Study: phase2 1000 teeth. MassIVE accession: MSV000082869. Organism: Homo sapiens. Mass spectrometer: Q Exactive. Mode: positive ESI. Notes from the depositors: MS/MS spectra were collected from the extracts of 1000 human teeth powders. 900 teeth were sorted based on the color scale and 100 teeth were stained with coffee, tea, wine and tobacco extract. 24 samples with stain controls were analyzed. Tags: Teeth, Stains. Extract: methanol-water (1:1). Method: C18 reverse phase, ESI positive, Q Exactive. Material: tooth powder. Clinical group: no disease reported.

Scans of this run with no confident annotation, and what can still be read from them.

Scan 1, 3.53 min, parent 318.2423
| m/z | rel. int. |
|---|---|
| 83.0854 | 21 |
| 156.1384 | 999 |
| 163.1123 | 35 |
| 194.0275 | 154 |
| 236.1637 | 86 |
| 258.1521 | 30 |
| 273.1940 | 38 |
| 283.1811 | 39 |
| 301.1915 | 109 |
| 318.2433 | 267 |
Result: C20H32NO2+; most likely C20H31NO2 as [M+H]+. No structure assigned.
Peaks:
  318.2433 = C20H32NO2+ (precursor)
  236.1637 = C14H22NO2+ loss of C6H10
  156.1384 = C9H18NO+ loss of C11H14O

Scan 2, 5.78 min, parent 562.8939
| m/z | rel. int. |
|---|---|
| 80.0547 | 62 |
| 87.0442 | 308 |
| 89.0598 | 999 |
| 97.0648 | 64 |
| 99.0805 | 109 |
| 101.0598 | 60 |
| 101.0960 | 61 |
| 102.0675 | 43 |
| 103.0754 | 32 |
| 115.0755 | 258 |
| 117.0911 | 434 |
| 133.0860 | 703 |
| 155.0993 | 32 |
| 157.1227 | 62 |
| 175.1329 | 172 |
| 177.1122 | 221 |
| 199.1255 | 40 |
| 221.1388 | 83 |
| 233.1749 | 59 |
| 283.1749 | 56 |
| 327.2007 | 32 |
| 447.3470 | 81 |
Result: Low-mass fragments fit 89.0598 C4H9O2+, 87.0442 C4H7O2+. Possible markers: 89.0598 (polyethylene glycol unit).

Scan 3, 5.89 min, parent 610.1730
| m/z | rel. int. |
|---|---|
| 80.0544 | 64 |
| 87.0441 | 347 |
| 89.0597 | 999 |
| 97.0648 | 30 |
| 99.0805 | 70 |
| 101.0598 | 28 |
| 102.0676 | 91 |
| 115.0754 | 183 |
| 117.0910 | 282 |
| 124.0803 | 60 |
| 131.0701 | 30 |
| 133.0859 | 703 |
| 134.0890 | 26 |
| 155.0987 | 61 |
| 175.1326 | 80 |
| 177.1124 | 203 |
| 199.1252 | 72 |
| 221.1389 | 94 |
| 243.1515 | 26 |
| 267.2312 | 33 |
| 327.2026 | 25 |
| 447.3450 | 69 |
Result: Low-mass fragments fit 89.0597 C4H9O2+, 87.0441 C4H7O2+. Possible markers: 89.0597 (polyethylene glycol unit). Tentative formulas, best first: C20H37NO18P+, score 0.46.

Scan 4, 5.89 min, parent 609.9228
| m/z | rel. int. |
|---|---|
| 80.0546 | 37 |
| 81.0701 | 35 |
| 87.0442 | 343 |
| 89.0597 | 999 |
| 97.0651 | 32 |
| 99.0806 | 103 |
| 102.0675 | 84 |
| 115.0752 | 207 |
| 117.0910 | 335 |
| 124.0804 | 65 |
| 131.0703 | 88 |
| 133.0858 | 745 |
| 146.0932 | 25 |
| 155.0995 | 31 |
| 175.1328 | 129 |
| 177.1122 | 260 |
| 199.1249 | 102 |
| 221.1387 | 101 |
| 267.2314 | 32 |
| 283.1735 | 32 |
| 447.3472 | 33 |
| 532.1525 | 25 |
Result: Low-mass fragments fit 89.0597 C4H9O2+, 87.0442 C4H7O2+. Possible markers: 89.0597 (polyethylene glycol unit).

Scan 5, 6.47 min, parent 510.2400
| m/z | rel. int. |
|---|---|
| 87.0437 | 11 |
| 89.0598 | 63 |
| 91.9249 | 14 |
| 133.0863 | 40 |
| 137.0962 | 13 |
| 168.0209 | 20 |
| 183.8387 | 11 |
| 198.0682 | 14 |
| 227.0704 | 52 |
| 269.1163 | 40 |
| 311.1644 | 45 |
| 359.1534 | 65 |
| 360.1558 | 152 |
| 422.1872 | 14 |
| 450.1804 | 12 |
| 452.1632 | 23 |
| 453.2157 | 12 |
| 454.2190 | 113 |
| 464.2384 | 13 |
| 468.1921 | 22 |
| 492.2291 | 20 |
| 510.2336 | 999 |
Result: Neutral losses: H2O to 492.2291, C3H6 to 468.1921. Low-mass fragments fit 89.0598 C4H9O2+, 87.0437 C4H7O2+. Possible markers: 89.0598 (polyethylene glycol unit).

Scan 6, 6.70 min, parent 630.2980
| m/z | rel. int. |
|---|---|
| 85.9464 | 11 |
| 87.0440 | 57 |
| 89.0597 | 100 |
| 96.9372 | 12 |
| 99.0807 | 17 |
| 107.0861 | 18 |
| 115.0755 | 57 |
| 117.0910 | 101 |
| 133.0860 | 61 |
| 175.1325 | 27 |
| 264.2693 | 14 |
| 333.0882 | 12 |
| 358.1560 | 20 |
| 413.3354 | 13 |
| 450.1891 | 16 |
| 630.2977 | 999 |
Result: Low-mass fragments fit 107.0861 C8H11+, 89.0597 C4H9O2+, 87.0440 C4H7O2+. Possible markers: 89.0597 (polyethylene glycol unit).

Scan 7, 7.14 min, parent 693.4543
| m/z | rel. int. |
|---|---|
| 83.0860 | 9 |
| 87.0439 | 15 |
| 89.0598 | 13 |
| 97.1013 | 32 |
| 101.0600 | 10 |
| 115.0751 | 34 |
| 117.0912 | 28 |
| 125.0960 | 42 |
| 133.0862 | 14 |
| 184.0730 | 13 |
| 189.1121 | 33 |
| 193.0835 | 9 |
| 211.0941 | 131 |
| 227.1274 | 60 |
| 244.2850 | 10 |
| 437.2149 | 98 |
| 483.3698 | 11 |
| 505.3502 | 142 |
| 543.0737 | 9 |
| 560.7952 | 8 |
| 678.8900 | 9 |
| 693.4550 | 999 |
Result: Tentative composition C37H66NaO10+.
Peaks:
  693.4550 = C37H66NaO10+ (precursor)
  483.3698 = C28H51O6+
  437.2149 = C21H34NaO8+
  227.1274 = C12H19O4+
  211.0941 = C9H16NaO4+
  193.0835 = C9H14NaO3+
  189.1121 = C9H17O4+
  125.0960 = C8H13O+
  117.0912 = C6H13O2+
  115.0751 = C6H11O2+
  101.0600 = C5H9O2+
  97.1013 = C7H13+
  87.0439 = C4H7O2+
  83.0860 = C6H11+
